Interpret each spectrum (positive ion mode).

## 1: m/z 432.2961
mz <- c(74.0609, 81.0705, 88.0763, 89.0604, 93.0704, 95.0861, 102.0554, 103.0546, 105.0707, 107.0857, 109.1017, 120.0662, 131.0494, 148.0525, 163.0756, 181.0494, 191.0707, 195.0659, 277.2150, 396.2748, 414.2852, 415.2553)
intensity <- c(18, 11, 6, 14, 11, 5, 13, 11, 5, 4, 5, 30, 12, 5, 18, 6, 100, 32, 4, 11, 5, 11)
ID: Ion C22H42NO7+, likely [M+H]+ of C22H41NO7; structure open. Likely class: Carboxylic acids and derivatives. This scan alone may not settle the call. RT 892 s.
Assigned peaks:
74.0609: C3H8NO+
81.0705: C6H9+
88.0763: C4H10NO+
89.0604: C4H9O2+
93.0704: C7H9+
95.0861: C7H11+
102.0554: C4H8NO2+
103.0546: C8H7+
105.0707: C8H9+
107.0857: C8H11+
109.1017: C8H13+
120.0662: C4H10NO3+
131.0494: C9H7O+
163.0756: C10H11O2+
191.0707: C11H11O3+
195.0659: C10H11O4+

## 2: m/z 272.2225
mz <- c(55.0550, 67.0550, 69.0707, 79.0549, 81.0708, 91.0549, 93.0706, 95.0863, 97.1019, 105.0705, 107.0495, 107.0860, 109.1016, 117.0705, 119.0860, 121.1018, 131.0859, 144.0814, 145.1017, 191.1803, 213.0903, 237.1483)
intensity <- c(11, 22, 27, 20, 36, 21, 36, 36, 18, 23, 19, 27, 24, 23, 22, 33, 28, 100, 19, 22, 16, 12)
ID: Ion C15H30NO3+, likely [M+NH4]+ of C15H26O3; structure open. RT 896 s.
Assigned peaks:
55.0550: C4H7+
67.0550: C5H7+
69.0707: C5H9+
79.0549: C6H7+
81.0708: C6H9+
91.0549: C7H7+
93.0706: C7H9+
95.0863: C7H11+
97.1019: C7H13+
105.0705: C8H9+
107.0495: C7H7O+
107.0860: C8H11+
109.1016: C8H13+
117.0705: C9H9+
119.0860: C9H11+
121.1018: C9H13+
131.0859: C10H11+
145.1017: C11H13+
191.1803: C14H23+ (loss of CH7NO3)

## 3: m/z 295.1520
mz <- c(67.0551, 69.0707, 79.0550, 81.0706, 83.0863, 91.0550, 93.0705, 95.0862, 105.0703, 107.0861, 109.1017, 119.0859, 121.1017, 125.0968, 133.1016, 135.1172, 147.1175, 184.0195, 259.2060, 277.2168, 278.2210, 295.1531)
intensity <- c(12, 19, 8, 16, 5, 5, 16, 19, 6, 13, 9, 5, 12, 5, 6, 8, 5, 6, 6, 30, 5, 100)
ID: Tentative composition C14H24NaO5+. RT 893 s.
Assigned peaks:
67.0551: C5H7+
69.0707: C5H9+
79.0550: C6H7+
81.0706: C6H9+
83.0863: C6H11+
91.0550: C7H7+
93.0705: C7H9+
95.0862: C7H11+
105.0703: C8H9+
107.0861: C8H11+
109.1017: C8H13+
119.0859: C9H11+
121.1017: C9H13+
125.0968: C8H13O+
133.1016: C10H13+
135.1172: C10H15+
147.1175: C11H15+
295.1531: precursor

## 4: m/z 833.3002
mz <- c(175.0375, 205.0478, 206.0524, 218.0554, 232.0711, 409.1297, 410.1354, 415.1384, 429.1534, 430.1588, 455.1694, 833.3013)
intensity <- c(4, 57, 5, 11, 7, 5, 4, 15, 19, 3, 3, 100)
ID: [M+Na]+ of C42H50O16; a weak lead is COc1cc(C(O)C(CO)Oc2c(OC)cc(C(O)C(CO)Oc3c(OC)cc(C4Oc5c(OC)cc(C=CCO)cc5C4CO)cc3OC)cc2OC)ccc1O or something close to it. RT 897 s.
Candidates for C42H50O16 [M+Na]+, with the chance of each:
31% COc1cc(C(O)C(CO)Oc2c(OC)cc(C(O)C(CO)Oc3c(OC)cc(C4Oc5c(OC)cc(C=CCO)cc5C4CO)cc3OC)cc2OC)ccc1O
5% COc1cc(C(O)C(CO)Oc2c(OC)cc(C3OCC4C(c5cc(OC)c(OC(CO)C(O)c6ccc(O)c(OC)c6)c(OC)c5)OCC34)cc2OC)ccc1O
4% Phyllostadimer A, COc1cc(C(O)C2COC(c3cc(OC)c(O)c(OC)c3)C(C3COC(C(O)c4ccc(O)c(OC)c4)COC3c3cc(OC)c(O)c(OC)c3)CO2)ccc1O
4% COc1cc(C(O)C(CO)Oc2c(OC)cc(C3OCC4C(c5cc(OC)c(OC(CO)C(O)c6cccc(O)c6OC)c(OC)c5)OCC34)cc2OC)ccc1O
56% something else
Assigned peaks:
175.0375: C8H8NaO3+
205.0478: C9H10NaO4+
218.0554: C10H11NaO4+•
232.0711: C11H13NaO4+•
409.1297: C23H21O7+
415.1384: C20H24NaO8+
429.1534: C21H26NaO8+
455.1694: C23H28NaO8+
833.3013: precursor

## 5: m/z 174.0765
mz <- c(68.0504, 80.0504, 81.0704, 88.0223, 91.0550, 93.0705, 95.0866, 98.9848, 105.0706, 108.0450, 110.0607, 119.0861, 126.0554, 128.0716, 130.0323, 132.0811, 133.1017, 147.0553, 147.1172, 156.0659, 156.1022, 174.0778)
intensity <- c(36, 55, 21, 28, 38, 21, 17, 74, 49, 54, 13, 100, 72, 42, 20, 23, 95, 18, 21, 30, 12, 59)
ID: Tentative composition C7H12NO4+. RT 895 s.

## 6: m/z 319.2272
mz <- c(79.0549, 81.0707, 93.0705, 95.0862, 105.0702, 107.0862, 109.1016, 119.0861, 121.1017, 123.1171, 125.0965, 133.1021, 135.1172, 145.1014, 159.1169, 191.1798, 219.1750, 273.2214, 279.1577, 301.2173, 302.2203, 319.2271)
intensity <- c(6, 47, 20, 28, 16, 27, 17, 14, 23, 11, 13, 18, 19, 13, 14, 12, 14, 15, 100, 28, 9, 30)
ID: Composition C20H31O3+; not identified further. RT 902 s.
Assigned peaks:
79.0549: C6H7+
81.0707: C6H9+
93.0705: C7H9+
95.0862: C7H11+
105.0702: C8H9+
107.0862: C8H11+
109.1016: C8H13+
119.0861: C9H11+
121.1017: C9H13+
123.1171: C9H15+
125.0965: C8H13O+
133.1021: C10H13+
135.1172: C10H15+
145.1014: C11H13+
159.1169: C12H15+
191.1798: C14H23+
219.1750: C15H23O+
301.2173: C20H29O2+ (loss of H2O)
319.2271: precursor

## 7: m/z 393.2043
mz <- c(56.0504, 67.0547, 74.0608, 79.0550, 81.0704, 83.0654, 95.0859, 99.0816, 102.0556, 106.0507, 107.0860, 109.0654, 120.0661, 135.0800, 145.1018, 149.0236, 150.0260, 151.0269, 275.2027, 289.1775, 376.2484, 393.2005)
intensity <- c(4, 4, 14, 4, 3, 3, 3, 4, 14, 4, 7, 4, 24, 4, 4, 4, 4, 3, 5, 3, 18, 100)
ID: Low-mass fragments fit 145.1018 C11H13+, 120.0661 C4H10NO3+, 109.0654 C7H9O+, 107.0860 C8H11+, 106.0507 C3H8NO3+, 102.0556 C4H8NO2+, 95.0859 C7H11+, 81.0704 C6H9+, 79.0550 C6H7+, 74.0608 C3H8NO+, 67.0547 C5H7+. RT 902 s.

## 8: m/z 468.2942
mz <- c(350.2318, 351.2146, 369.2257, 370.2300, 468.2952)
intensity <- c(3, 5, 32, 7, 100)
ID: Ion C23H43NNaO7+, likely [M+Na]+ of C23H43NO7; structure open. This ion alone may not settle the call. RT 903 s.
Assigned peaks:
350.2318: C18H33NNaO4+
369.2257: C18H34NaO6+ (loss of C5H9NO)
468.2952: precursor

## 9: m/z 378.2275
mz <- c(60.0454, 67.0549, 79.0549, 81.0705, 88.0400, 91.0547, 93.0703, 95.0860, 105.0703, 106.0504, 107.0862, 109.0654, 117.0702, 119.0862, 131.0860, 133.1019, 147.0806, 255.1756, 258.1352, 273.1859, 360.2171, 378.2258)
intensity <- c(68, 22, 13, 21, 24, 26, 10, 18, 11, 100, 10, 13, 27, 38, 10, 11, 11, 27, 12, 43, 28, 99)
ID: Neutral losses: H2O to 360.2171. Low-mass fragments fit 133.1019 C10H13+, 131.0860 C10H11+, 119.0862 C9H11+, 117.0702 C9H9+, 109.0654 C7H9O+, 107.0862 C8H11+, 106.0504 C3H8NO3+, 105.0703 C8H9+, 95.0860 C7H11+, 93.0703 C7H9+, 91.0547 C7H7+, 88.0400 C3H6NO2+, 81.0705 C6H9+, 79.0549 C6H7+, 67.0549 C5H7+. Possible markers: 91.0547 (benzyl or tropylium). RT 898 s.

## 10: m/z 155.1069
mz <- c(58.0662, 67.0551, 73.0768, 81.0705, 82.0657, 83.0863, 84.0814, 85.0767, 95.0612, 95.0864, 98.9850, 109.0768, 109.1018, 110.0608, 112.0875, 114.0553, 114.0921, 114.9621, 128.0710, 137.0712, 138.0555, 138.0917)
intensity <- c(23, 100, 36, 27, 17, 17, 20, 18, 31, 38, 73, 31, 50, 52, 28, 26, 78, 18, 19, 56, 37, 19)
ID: Neutral losses: CH2O2 to 109.1018, C2H4O2 to 95.0864. Low-mass fragments fit 114.0921 C6H12NO+, 112.0875 C5H10N3+, 110.0608 C6H8NO+, 109.1018 C8H13+, 109.0768 C6H9N2+, 95.0864 C7H11+, 95.0612 C5H7N2+, 85.0767 C4H9N2+, 84.0814 C5H10N+, 83.0863 C6H11+, 82.0657 C5H8N+, 81.0705 C6H9+. Possible markers: 84.0814 (lysine or pipecolate immonium). RT 903 s.

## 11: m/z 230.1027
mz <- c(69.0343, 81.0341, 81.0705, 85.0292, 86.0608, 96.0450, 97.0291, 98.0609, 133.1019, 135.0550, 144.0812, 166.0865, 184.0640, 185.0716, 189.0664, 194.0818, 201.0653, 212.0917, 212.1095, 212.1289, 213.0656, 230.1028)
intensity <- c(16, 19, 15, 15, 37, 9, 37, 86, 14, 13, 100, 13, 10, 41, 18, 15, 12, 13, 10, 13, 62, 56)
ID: Composition C10H16NO5+; not identified further. RT 899 s.

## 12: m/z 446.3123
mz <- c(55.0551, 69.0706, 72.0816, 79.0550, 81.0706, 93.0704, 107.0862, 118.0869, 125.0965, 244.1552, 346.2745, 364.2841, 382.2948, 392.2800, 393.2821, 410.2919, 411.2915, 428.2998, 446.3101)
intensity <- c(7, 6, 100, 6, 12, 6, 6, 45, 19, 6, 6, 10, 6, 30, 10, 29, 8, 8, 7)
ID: Ion C23H44NO7+, likely [M+H]+ of C23H43NO7; structure open. RT 904 s.
Assigned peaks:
55.0551: C4H7+
69.0706: C5H9+
72.0816: C4H10N+
79.0550: C6H7+
81.0706: C6H9+
93.0704: C7H9+
107.0862: C8H11+
118.0869: C5H12NO2+
125.0965: C8H13O+
244.1552: C12H22NO4+
410.2919: C23H40NO5+ (loss of 2 H2O)
446.3101: precursor

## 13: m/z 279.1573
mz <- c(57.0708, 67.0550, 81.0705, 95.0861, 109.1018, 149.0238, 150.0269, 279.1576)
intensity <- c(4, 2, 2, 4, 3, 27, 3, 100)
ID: Ion C14H24NaO4+, likely [M+Na]+ of C14H24O4; structure open. RT 904 s.

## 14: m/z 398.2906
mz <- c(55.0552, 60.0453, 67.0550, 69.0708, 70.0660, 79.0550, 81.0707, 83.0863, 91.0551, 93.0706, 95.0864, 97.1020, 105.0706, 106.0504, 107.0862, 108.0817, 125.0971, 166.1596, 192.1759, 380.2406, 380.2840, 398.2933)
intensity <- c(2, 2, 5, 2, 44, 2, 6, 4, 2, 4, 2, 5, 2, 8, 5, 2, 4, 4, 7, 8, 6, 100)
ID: Ion C22H40NO5+, likely [M+H]+ of C22H39NO5; structure open. RT 894 s.
Assigned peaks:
55.0552: C4H7+
60.0453: C2H6NO+
67.0550: C5H7+
69.0708: C5H9+
70.0660: C4H8N+
79.0550: C6H7+
81.0707: C6H9+
83.0863: C6H11+
91.0551: C7H7+
93.0706: C7H9+
95.0864: C7H11+
97.1020: C7H13+
105.0706: C8H9+
106.0504: C3H8NO3+
107.0862: C8H11+
108.0817: C7H10N+
125.0971: C8H13O+
166.1596: C11H20N+
192.1759: C13H22N+
398.2933: precursor

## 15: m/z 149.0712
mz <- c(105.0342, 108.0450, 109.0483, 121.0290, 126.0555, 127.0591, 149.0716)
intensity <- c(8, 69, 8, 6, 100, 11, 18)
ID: Tentative composition C8H9N2O+. Some main peaks are unassigned, so the spectrum may be mixed. RT 903 s.

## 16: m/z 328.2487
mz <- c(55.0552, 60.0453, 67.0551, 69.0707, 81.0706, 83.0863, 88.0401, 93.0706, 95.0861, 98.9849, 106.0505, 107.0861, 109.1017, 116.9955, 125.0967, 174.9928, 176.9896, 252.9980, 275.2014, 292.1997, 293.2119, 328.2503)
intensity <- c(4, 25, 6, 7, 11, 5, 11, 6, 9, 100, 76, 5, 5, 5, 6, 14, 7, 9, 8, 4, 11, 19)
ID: Ion C18H34NO4+, likely [M+H]+ of C18H33NO4; structure open. Likely class: Carboxylic acids and derivatives. RT 895 s.
Assigned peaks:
55.0552: C4H7+
60.0453: C2H6NO+
67.0551: C5H7+
69.0707: C5H9+
81.0706: C6H9+
83.0863: C6H11+
88.0401: C3H6NO2+
93.0706: C7H9+
95.0861: C7H11+
106.0505: C3H8NO3+
107.0861: C8H11+
109.1017: C8H13+
125.0967: C8H13O+
275.2014: C18H27O2+ (loss of 2 H2O + NH3)
293.2119: C18H29O3+ (loss of H2O + NH3)
328.2503: precursor

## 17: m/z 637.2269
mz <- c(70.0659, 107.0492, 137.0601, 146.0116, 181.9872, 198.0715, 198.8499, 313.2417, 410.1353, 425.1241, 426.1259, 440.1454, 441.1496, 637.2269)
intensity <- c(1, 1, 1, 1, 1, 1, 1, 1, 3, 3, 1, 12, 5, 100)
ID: [M+Na]+ of C32H38O12; a weak lead is COc1ccc(C(O)C(CO)Oc2c(OC)cc(C3OCC4C(c5cc(OC)c(O)c(OC)c5)OCC34)cc2OC)cc1O or something close to it. Likely class: Furanoid lignans. RT 896 s.
Candidates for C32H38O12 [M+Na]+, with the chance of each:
30% buddlenol C, COc1cc(C(O)C(CO)Oc2c(OC)cc(C3OCC4C(c5cc(OC)c(O)c(OC)c5)OCC34)cc2OC)ccc1O
11% COc1cc(C(O)C(OC)Oc2c(OC)cc(C3OCC4C(c5cc(OC)c(O)c(OC)c5)OCC34)cc2OC)ccc1O
7% COc1cc(C2OCC3C(c4cc(OC)c(OC(CO)C(O)c5cccc(O)c5OC)c(OC)c4)OCC23)cc(OC)c1O
7% COc1ccc(C(O)C(CO)Oc2c(OC)cc(C3OCC4C(c5cc(OC)c(O)c(OC)c5)OCC34)cc2OC)cc1O
3% COc1cc(C(O)C(CO)Oc2c(OC)cc(C3OC(c4cc(OC)c(O)c(OC)c4)C4COCC34)cc2OC)ccc1O
42% something else
Assigned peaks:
107.0492: C7H7O+
137.0601: C8H9O2+
410.1353: C21H23NaO7+•
440.1454: C22H25NaO8+•
637.2269: precursor

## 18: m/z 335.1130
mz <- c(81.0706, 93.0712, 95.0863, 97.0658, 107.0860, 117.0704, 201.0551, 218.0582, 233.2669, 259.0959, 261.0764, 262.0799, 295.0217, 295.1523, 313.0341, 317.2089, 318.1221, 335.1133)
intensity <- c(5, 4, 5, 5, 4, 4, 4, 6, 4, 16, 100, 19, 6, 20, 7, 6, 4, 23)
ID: Ion C17H19O7+, likely [M+H]+ of C17H18O7; structure open. RT 893 s.
Assigned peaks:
81.0706: C6H9+
93.0712: C7H9+
95.0863: C7H11+
97.0658: C6H9O+
107.0860: C8H11+
117.0704: C9H9+
201.0551: C12H9O3+
261.0764: C14H13O5+ (loss of C3H6O2)
335.1133: precursor

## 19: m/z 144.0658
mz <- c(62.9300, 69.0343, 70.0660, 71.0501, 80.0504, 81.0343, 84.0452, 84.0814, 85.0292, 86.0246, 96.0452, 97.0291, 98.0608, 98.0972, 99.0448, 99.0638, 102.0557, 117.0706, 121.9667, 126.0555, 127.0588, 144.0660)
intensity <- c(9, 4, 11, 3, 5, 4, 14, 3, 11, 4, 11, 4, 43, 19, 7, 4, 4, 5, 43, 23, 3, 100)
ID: Composition C6H10NO3+; not identified further. RT 903 s.
Assigned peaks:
69.0343: C4H5O+ (loss of C2H5NO2)
70.0660: C4H8N+ (loss of C2H2O3)
71.0501: C4H7O+ (loss of C2H3NO2)
80.0504: C5H6N+ (loss of CH2O2 + H2O)
81.0343: C5H5O+ (loss of CH5NO2)
84.0452: C4H6NO+ (loss of C2H4O2)
85.0292: C4H5O2+ (loss of C2H5NO)
86.0246: C3H4NO2+ (loss of C3H6O)
96.0452: C5H6NO+ (loss of CH4O2)
97.0291: C5H5O2+ (loss of CH5NO)
98.0608: C5H8NO+ (loss of CH2O2)
99.0448: C5H7O2+ (loss of CH3NO)
102.0557: C4H8NO2+ (loss of C2H2O)
126.0555: C6H8NO2+ (loss of H2O)
144.0660: precursor

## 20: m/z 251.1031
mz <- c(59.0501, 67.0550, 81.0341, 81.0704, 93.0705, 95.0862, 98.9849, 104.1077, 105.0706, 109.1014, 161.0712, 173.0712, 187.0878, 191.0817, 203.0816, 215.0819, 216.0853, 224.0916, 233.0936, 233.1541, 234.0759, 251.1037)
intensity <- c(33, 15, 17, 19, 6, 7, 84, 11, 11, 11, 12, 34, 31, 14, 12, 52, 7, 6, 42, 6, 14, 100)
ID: Tentative composition C12H15N2O4+. RT 899 s.
Candidates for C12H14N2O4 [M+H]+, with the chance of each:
10% 2-(furan-2-yl)-5-(2S,3S,4-trihydroxybutyl)pyrazine, OCC(O)C(O)Cc1cnc(-c2ccco2)cn1
10% 2-(furan-2-yl)-6-(2S,3S,4-trihydroxybutyl)pyrazine, OCC(O)C(O)Cc1cncc(-c2ccco2)n1
80% something else
Assigned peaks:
59.0501: C3H7O+
67.0550: C5H7+
81.0341: C5H5O+
81.0704: C6H9+
93.0705: C7H9+
95.0862: C7H11+
105.0706: C8H9+
109.1014: C8H13+
161.0712: C9H9N2O+ (loss of C3H6O3)
173.0712: C10H9N2O+ (loss of C2H6O3)
187.0878: C11H11N2O+ (loss of CH2O2 + H2O)
191.0817: C10H11N2O2+ (loss of C2H4O2)
203.0816: C11H11N2O2+ (loss of CH4O2)
215.0819: C12H11N2O2+ (loss of 2 H2O)
233.0936: C12H13N2O3+ (loss of H2O)
251.1037: precursor

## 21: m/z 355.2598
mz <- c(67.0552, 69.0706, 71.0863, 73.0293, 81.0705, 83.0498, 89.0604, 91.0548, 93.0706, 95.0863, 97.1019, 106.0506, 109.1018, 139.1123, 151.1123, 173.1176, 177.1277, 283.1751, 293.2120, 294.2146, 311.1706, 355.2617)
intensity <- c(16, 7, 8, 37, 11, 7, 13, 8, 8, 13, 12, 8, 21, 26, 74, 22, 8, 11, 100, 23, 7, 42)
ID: Tentative composition C19H35N2O4+. RT 896 s.
Assigned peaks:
67.0552: C5H7+
69.0706: C5H9+
71.0863: C5H11+
73.0293: C3H5O2+
81.0705: C6H9+
83.0498: C5H7O+
91.0548: C7H7+
93.0706: C7H9+
95.0863: C7H11+
97.1019: C7H13+
106.0506: C3H8NO3+
109.1018: C8H13+
139.1123: C9H15O+
151.1123: C10H15O+
173.1176: C9H17O3+
177.1277: C12H17O+
293.2120: C18H29O3+ (loss of CH6N2O)
355.2617: precursor

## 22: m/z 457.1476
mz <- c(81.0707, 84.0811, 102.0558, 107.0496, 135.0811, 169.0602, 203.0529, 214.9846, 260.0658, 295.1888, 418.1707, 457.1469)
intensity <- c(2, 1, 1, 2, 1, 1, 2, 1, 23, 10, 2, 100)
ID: Tentative composition C22H26NaO9+. This scan alone may not settle the call. RT 893 s.

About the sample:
Organism: Cyrtopodium glutiniferum
Acquired on: Q Exactive Plus
Study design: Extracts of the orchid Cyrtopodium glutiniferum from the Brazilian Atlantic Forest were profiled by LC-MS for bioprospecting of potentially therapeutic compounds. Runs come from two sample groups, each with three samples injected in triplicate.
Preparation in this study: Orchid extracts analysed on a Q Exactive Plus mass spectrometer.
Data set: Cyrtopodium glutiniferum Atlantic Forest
